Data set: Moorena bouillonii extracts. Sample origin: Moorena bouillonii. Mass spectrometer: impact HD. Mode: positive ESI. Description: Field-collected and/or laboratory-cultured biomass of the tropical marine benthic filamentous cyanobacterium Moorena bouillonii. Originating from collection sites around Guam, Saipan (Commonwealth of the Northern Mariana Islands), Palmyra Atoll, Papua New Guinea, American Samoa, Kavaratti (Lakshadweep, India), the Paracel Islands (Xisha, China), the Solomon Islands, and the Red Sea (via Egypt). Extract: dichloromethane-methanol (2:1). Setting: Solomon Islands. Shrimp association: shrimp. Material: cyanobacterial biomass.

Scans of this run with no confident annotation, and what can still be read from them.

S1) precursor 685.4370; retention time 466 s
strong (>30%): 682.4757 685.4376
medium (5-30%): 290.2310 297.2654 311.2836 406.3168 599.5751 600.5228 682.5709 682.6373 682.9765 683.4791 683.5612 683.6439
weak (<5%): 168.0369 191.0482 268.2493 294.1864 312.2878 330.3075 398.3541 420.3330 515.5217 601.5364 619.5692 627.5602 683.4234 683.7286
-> Best ion formula, uncertain: C42H63NaO4P+. This ion alone may not settle the call.

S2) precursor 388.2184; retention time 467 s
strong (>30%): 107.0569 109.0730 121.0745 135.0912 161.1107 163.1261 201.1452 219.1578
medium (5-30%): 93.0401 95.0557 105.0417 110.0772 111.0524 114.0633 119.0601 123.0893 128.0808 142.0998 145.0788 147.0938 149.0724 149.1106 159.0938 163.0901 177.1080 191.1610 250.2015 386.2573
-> Fragments with one fitting formula: 135.0912 C8H11N2+, 119.0601 C7H7N2+. Formula: undetermined. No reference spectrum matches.

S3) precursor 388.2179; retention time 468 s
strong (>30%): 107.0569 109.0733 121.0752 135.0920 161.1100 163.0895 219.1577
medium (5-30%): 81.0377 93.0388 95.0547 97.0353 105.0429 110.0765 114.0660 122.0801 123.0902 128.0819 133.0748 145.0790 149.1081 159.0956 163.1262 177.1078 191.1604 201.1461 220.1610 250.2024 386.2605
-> Fragments with one fitting formula: 135.0920 C8H11N2+, 128.0819 C5H10N3O+, 114.0660 C4H8N3O+. Formula: undetermined. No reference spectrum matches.

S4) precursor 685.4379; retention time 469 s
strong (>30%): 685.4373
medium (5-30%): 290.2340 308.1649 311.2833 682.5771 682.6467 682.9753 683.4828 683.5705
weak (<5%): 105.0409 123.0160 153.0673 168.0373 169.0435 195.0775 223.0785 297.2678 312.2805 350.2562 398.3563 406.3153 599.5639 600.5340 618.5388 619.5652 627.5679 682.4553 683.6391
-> Ion formula C42H63NaO4P+; adduct and structure open. This ion alone may not settle the call.

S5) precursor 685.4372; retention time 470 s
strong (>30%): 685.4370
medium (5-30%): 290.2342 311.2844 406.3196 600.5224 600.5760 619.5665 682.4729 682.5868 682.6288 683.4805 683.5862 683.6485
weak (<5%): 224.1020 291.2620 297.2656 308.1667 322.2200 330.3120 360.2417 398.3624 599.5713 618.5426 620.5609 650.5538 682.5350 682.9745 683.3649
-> Ion formula C42H63NaO4P+; adduct and structure open. This ion alone may not settle the call.

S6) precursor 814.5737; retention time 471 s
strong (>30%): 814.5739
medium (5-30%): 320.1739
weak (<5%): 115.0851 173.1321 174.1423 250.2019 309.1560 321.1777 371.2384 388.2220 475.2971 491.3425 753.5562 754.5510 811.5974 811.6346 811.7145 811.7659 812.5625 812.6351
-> Neutral losses: C2H4O2 to 754.5510. Fragments with one fitting formula: 173.1321 C13H17+. Formula: undetermined. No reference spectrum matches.

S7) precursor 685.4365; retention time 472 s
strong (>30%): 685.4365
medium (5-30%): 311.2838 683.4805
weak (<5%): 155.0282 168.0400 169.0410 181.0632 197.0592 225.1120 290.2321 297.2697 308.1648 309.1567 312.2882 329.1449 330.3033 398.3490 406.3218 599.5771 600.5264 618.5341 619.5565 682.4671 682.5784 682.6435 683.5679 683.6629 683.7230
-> Best ion formula, uncertain: C42H63NaO4P+. This ion alone may not settle the call.

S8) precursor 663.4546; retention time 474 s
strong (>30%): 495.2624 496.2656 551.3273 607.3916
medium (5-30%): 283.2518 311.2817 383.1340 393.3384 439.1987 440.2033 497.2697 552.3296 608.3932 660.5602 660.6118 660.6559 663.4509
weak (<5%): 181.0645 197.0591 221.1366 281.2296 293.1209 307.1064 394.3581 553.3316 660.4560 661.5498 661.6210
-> Neutral losses: C4H8 to 607.3916. Ion formula C42H64O4P+; adduct and structure open. This scan alone may not settle the call.

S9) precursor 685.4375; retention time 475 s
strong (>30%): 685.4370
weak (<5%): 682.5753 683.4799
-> Best ion formula, uncertain: C42H63NaO4P+. This ion alone may not settle the call.

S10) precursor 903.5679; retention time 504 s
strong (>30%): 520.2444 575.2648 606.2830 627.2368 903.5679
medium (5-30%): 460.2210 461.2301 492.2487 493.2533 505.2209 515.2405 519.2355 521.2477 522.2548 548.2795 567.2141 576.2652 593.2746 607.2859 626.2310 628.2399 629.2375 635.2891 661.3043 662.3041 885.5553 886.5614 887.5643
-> Neutral losses: H2O to 885.5553. Best ion formula, uncertain: C55H75N4O7+. This spectrum alone may not be enough to confirm it.

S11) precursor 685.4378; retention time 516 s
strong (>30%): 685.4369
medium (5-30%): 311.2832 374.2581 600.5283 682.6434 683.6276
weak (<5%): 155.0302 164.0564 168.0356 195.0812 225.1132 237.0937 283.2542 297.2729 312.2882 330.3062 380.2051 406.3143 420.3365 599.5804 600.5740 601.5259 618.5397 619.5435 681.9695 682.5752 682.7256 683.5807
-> Ion formula C42H63NaO4P+; adduct and structure open. This ion alone may not settle the call.

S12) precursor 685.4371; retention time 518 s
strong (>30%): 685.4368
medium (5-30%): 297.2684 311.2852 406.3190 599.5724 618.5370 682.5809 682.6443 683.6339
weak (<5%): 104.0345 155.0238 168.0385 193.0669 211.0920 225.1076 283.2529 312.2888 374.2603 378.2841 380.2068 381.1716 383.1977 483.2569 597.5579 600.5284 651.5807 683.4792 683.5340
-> Ion formula C42H63NaO4P+; adduct and structure open. This ion alone may not settle the call.

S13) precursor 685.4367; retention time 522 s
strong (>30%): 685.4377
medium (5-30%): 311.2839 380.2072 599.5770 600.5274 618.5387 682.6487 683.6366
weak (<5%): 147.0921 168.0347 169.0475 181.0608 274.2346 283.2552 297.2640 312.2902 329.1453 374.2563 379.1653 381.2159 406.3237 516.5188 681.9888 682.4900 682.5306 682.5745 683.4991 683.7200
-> Best ion formula, uncertain: C42H63NaO4P+. This ion alone may not settle the call.

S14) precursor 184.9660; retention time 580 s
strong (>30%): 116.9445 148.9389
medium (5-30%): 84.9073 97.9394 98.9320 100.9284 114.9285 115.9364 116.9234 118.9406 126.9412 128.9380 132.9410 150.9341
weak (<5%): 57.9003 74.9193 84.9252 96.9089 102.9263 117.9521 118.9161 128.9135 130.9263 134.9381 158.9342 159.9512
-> Reads as inorganic or metal-containing ion.

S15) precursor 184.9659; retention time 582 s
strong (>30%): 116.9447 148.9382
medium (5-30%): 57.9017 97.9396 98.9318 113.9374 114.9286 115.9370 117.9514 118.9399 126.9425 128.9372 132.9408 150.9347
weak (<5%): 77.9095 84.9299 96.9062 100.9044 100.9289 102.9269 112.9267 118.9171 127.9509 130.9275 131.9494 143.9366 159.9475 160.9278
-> Reads as inorganic or metal-containing ion.

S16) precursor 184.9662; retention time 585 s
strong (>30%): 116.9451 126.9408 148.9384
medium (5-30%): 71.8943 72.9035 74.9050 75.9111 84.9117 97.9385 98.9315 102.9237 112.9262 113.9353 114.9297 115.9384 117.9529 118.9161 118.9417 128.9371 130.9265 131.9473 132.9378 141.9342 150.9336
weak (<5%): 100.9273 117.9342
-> Reads as inorganic or metal-containing ion.

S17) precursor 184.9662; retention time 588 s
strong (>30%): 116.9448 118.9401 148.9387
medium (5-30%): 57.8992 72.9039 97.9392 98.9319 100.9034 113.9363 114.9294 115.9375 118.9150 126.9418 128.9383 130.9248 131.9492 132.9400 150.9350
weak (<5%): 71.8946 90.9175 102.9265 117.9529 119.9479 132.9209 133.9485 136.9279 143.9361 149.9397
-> Reads as inorganic or metal-containing ion.

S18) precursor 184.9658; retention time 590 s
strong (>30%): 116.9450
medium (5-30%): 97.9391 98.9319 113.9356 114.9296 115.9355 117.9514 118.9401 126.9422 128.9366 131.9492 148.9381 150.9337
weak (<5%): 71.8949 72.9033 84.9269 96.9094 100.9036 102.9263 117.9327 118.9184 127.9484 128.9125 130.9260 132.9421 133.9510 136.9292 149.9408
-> Reads as inorganic or metal-containing ion.

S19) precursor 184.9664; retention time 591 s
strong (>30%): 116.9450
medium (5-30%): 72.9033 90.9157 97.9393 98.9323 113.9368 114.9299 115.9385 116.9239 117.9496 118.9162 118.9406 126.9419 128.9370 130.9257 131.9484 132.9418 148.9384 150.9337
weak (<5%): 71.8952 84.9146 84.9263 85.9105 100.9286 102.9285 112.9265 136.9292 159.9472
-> Reads as inorganic or metal-containing ion.

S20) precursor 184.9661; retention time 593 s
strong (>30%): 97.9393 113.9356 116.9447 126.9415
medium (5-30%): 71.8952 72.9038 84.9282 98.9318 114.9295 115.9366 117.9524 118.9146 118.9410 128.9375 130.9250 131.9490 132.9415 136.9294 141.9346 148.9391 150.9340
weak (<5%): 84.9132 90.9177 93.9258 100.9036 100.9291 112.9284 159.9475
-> Reads as inorganic or metal-containing ion.
